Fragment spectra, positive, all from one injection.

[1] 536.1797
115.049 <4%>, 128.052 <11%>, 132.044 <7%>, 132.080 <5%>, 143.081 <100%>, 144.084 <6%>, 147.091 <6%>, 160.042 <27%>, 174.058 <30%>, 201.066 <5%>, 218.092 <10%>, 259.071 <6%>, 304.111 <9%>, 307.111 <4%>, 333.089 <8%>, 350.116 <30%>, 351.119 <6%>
[M+H]+ of C23H29N5O8S; a weak lead is CCN1CCN(C(=O)NC(C(=O)NC(C(=O)O)C2NC(C(=O)O)C(C)(C)S2)c2ccccc2)C(=O)C1=O or something close to it. Likely class: Carboxylic acids and derivatives. Confidence 0.69. Observed at 3.6 min.
Possible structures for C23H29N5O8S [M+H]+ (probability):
  0.69 CCN1CCN(C(=O)NC(C(=O)NC(C(=O)O)C2NC(C(=O)O)C(C)(C)S2)c2ccccc2)C(=O)C1=O
  0.31 none of these
Assigned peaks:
  115.049 C4H7N2O2+
  128.052 C6H10NS+
  132.044 C8H6NO+
  132.080 C9H10N+
  143.081 C6H11N2O2+
  147.091 C9H11N2+
  160.042 C6H10NO2S+
  174.058 C7H12NO2S+
  201.066 C11H9N2O2+
  218.092 C11H12N3O2+
  304.111 C15H18N3O2S+
  307.111 C15H19N2O3S+
  333.089 C16H17N2O4S+
  350.116 C16H20N3O4S+

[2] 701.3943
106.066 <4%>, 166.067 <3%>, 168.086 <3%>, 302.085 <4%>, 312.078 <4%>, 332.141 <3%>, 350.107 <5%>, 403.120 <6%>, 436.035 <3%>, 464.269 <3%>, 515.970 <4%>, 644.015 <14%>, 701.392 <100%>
Ion formula probably C30H62NaO16+. Another ion of the same compound would help confirm this. Observed at 3.6 min.

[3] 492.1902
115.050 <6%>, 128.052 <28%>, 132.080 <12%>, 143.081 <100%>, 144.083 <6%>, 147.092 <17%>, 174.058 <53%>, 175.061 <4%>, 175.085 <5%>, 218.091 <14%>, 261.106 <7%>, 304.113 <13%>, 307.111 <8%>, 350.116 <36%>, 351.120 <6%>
Likely CCN1CCN(C(=O)NC(C(=O)NCC2NC(C(=O)O)C(C)(C)S2)c2ccccc2)C(=O)C1=O (C22H29N5O6S, [M+H]+). Likely class: Carboxylic acids and derivatives. Confidence 0.75. Observed at 3.7 min.
Possible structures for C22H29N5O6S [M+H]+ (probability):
  0.75 CCN1CCN(C(=O)NC(C(=O)NCC2NC(C(=O)O)C(C)(C)S2)c2ccccc2)C(=O)C1=O
  0.25 none of these
Assigned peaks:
  115.050 C4H7N2O2+
  128.052 C6H10NS+
  132.080 C9H10N+
  143.081 C6H11N2O2+ (piece *N1CCN(CC)C(=O)C1=O)
  147.092 C9H11N2+
  174.058 C7H12NO2S+ (piece *CC1NC(C(=O)O)C(C)(C)S1)
  175.085 C10H11N2O+
  218.091 C11H12N3O2+
  304.113 C17H20O3S+•
  307.111 C15H19N2O3S+ (piece *C(C(=O)NCC1NC(C(=O)O)C(C)(C)S1)c1ccccc1)
  350.116 C16H20N3O4S+ (piece *C(=O)NC(C(=O)NCC1NC(C(=O)O)C(C)(C)S1)c1ccccc1)

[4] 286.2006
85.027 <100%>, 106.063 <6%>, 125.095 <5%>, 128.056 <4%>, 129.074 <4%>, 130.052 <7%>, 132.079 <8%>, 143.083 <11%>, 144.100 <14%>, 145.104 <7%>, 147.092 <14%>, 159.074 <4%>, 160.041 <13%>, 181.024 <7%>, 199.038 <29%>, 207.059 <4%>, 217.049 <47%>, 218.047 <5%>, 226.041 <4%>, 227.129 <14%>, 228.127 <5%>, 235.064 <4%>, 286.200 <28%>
Ion formula C15H28NO4+; adduct and structure open. Observed at 3.6 min.

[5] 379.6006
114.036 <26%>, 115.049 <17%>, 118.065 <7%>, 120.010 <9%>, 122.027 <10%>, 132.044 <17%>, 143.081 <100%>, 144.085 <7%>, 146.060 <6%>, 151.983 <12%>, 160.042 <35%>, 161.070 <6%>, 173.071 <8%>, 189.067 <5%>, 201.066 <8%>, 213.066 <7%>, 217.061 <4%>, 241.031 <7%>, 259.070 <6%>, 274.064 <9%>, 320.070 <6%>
Low-mass fragments fit 143.081 C6H11N2O2+, 118.065 C8H8N+, 115.049 C4H7N2O2+. No formula scored well. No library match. Observed at 3.5 min.

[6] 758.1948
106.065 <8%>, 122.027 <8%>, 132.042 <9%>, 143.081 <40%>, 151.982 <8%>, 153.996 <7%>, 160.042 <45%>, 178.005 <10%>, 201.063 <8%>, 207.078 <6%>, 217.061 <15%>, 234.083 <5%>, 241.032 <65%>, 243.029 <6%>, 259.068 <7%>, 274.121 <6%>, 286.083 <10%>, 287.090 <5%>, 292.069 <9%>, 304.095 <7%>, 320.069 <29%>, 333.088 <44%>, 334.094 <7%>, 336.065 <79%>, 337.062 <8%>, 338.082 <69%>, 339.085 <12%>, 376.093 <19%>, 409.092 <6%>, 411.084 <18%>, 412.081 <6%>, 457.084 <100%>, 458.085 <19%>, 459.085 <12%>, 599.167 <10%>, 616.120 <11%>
Ion formula probably C29H40N7O11S3+. Confidence 0.55. Observed at 3.5 min.
Assigned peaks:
  106.065 C7H8N+
  122.027 C3H8NO2S+
  143.081 C6H11N2O2+
  160.042 C6H10NO2S+
  217.061 C6H11N5O2S+•
  241.032 C7H9N6S2+
  286.083 C15H8N7+

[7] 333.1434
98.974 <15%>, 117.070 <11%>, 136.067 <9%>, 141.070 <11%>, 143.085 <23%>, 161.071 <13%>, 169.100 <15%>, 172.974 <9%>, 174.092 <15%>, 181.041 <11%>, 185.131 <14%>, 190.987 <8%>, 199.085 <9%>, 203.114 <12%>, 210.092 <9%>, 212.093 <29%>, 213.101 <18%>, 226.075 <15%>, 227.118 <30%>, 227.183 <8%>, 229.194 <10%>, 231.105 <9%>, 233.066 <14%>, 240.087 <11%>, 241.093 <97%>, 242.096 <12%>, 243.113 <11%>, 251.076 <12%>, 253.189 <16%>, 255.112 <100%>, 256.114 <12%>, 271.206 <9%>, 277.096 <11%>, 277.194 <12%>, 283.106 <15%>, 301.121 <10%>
Ion formula probably C17H21N2O5+. Confidence 0.52. Observed at 3.9 min.
Possible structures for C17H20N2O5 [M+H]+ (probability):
  0.23 COC(=O)C1C(c2ccc(OC)cc2)c2c([nH][nH]c2=O)CC1(C)O
  0.09 COC(=O)C1C(c2cccc(OC)c2)c2c([nH][nH]c2=O)CC1(C)O
  0.04 COC(=O)C=C(Nc1cccc2c1CNC(=O)C2(C)C)C(=O)OC
  0.03 COC(=O)C=C(Nc1cccc2c1NC(=O)CC2(C)C)C(=O)OC
  0.61 none of these
Assigned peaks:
  141.070 C11H9+
  143.085 C11H11+
  161.071 C9H9N2O+
  185.131 C14H17+
  212.093 C13H12N2O+•
  213.101 C13H13N2O+
  240.087 C11H14NO5+
  241.093 C11H15NO5+•
  255.112 C15H15N2O2+
  283.106 C16H15N2O3+

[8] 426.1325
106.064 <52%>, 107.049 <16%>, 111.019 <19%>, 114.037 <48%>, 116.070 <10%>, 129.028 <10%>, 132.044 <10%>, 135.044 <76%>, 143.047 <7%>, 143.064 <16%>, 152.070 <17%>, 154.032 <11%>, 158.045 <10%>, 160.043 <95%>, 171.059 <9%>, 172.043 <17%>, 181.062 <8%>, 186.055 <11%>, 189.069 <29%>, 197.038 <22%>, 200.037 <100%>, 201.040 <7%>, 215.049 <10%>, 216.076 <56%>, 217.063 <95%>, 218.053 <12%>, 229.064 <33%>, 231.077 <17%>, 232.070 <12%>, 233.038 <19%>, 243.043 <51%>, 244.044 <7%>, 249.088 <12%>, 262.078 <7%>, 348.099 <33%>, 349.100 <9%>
C18H24N3O7S+; most likely C18H23N3O7S as [M+H]+. No structure assigned. Confidence 0.88. Observed at 3.5 min.
Assigned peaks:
  107.049 C7H7O+
  111.019 C4H3N2O2+
  114.037 C5H8NS+
  116.070 C5H10NO2+
  129.028 C4H5N2O3+
  132.044 C8H6NO+
  135.044 C8H7O2+
  143.064 C6H11N2S+
  152.070 C8H10NO2+
  154.032 C7H8NOS+
  158.045 C6H8NO4+
  160.043 C6H10NO2S+
  171.059 C7H11N2OS+
  172.043 C7H10NO2S+
  200.037 C8H10NO3S+
  215.049 C11H9N3S+•
  216.076 C11H10N3O2+
  218.053 C7H10N2O6+•
  231.077 C12H11N2O3+
  232.070 C11H10N3O3+
  233.038 C11H9N2O2S+
  249.088 C15H11N3O+•
  348.099 C16H18N3O4S+

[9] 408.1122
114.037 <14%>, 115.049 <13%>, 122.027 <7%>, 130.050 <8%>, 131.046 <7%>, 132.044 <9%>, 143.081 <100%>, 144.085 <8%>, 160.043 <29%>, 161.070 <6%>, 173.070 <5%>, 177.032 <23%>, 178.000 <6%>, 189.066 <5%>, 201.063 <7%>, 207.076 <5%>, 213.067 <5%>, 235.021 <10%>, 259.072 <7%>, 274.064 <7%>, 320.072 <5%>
Low-mass fragments fit 143.081 C6H11N2O2+, 130.050 C5H8NO3+. No formula scored well. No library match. Observed at 3.5 min.

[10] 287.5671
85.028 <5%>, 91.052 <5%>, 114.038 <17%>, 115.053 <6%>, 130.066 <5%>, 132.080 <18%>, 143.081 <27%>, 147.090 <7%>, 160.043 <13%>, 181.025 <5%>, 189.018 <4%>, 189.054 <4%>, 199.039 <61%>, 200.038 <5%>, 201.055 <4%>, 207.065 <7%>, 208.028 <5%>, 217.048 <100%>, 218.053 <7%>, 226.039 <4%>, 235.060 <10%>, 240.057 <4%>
No formula scored well. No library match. Observed at 3.6 min.

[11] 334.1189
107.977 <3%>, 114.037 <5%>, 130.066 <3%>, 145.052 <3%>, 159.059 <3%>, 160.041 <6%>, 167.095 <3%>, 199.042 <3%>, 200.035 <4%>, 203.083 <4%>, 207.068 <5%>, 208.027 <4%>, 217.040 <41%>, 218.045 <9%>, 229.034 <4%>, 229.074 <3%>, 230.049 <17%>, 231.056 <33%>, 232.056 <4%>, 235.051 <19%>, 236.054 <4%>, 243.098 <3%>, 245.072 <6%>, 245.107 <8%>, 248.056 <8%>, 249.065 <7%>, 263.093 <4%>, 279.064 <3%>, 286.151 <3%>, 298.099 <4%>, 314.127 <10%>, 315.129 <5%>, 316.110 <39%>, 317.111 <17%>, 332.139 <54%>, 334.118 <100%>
C16H17FN3O4+; most likely C16H16FN3O4 as [M+H]+. No structure assigned. Observed at 3.6 min.

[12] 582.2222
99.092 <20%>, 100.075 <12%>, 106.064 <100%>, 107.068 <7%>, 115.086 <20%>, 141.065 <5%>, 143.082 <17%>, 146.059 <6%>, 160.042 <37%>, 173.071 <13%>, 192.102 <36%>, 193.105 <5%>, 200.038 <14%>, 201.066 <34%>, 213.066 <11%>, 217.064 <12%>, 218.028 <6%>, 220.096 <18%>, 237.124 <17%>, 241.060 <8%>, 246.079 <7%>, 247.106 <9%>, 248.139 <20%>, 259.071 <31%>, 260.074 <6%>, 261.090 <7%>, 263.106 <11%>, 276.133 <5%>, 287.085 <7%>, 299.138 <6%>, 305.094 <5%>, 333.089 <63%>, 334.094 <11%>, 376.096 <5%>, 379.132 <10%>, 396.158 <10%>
C25H36N5O9S+; most likely C25H35N5O9S as [M+H]+. No structure assigned. Confidence 0.75. Observed at 3.7 min.
Possible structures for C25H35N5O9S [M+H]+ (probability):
  0.15 CCOC(=O)C(NC(=O)C(NC(=O)NCCN(CC)C(=O)C(=O)O)c1ccccc1)C1NC(C(=O)O)C(C)(C)S1 (in silico)
  0.85 none of these
Assigned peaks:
  99.092 C5H11N2+
  100.075 C5H10NO+
  106.064 C7H8N+
  115.086 C5H11N2O+
  141.065 C6H9N2O2+
  143.082 C6H11N2O2+
  146.059 C9H8NO+
  160.042 C6H10NO2S+
  173.071 C10H9N2O+
  192.102 C11H14NO2+
  200.038 C8H10NO3S+
  201.066 C11H9N2O2+
  213.066 C12H9N2O2+
  220.096 C12H14NO3+
  247.106 C13H15N2O3+
  276.133 C14H18N3O3+
  333.089 C16H17N2O4S+
  376.096 C17H18N3O5S+
  396.158 C18H26N3O5S+

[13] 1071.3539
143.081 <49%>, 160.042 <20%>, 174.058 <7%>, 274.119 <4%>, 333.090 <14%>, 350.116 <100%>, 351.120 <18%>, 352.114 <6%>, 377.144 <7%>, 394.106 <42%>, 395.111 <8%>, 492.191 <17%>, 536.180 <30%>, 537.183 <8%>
Ion formula probably C46H59N10O16S2+. Confidence 0.87. Observed at 3.7 min.
Possible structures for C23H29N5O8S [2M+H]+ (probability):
  0.30 CCN1CCN(C(=O)NC(C(=O)NC(C(=O)O)C2NC(C(=O)O)C(C)(C)S2)c2ccccc2)C(=O)C1=O
  0.70 none of these
Assigned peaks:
  143.081 C6H11N2O2+
  160.042 C6H10NO2S+
  174.058 C7H12NO2S+

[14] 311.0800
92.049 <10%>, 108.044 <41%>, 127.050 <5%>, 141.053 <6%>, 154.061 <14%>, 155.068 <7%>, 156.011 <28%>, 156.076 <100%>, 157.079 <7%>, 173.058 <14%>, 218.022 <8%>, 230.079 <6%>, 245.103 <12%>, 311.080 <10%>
Likely Sulfadimethoxine, COc1cc(NS(=O)(=O)c2ccc(N)cc2)nc(OC)n1 (C12H14N4O4S, [M+H]+). Likely class: Benzene and substituted derivatives. Confidence 0.79. Observed at 3.8 min.
Possible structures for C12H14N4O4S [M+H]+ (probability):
  0.79 Sulfadimethoxine, COc1cc(NS(=O)(=O)c2ccc(N)cc2)nc(OC)n1
  0.09 sulphamoprine, COc1cc(OC)nc(NS(=O)(=O)c2ccc(N)cc2)n1
  0.05 Sulfadoxine, COc1ncnc(NS(=O)(=O)c2ccc(N)cc2)c1OC
  0.07 none of these
Assigned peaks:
  92.049 C6H6N+ (piece *c1ccc(N)cc1)
  108.044 C6H6NO+
  127.050 C5H7N2O2+
  154.061 C6H8N3O2+ (piece *Nc1cc(OC)nc(OC)n1)
  156.011 C6H6NO2S+ (piece *S(=O)(=O)c1ccc(N)cc1)
  156.076 C6H10N3O2+ (piece *Nc1cc(OC)nc(OC)n1)
  173.058 C9H7N3O+•
  218.022 C6H8N3O4S+ (piece *S(=O)(=O)Nc1cc(OC)nc(OC)n1)
  245.103 C12H13N4O2+
  311.080 C12H15N4O4S+ (precursor)

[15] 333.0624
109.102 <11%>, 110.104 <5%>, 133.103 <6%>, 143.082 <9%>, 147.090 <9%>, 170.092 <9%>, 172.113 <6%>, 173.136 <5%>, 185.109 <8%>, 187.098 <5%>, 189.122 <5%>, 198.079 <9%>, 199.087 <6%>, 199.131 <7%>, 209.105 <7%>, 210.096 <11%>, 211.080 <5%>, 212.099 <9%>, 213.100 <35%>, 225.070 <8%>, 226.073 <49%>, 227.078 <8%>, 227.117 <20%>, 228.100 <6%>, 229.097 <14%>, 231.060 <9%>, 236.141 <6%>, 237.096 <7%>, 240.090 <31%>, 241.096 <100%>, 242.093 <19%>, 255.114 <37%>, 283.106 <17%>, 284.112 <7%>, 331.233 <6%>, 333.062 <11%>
Ion formula C12H14N4NaO4S+; adduct and structure open. Another ion of the same compound would help confirm this. Observed at 3.8 min.

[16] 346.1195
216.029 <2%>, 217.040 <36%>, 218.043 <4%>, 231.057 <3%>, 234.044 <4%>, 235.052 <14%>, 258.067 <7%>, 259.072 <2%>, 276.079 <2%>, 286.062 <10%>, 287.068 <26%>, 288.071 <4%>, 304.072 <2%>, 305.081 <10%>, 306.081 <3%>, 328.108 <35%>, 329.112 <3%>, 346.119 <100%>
Likely 3-oxociprofloxacin, O=C1CN(c2cc3c(cc2F)c(=O)c(C(=O)O)cn3C2CC2)CCN1 (C17H16FN3O4, [M+H]+). Confidence 0.70. Observed at 3.7 min.
Possible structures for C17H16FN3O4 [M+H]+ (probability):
  0.70 3-oxociprofloxacin, O=C1CN(c2cc3c(cc2F)c(=O)c(C(=O)O)cn3C2CC2)CCN1
  0.30 none of these
Assigned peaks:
  217.040 C11H6FN2O2+
  258.067 C13H9FN3O2+
  286.062 C14H9FN3O3+
  287.068 C14H10FN3O3+•
  304.072 C14H11FN3O4+
  305.081 C14H12FN3O4+•
  328.108 C17H15FN3O3+
  346.119 C17H17FN3O4+ (precursor)

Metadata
Species: Homo sapiens
Instrument: maXis
Study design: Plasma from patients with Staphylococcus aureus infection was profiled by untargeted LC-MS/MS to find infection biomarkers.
This injection: material: plasma
Dataset: S aureus infection biomarkers
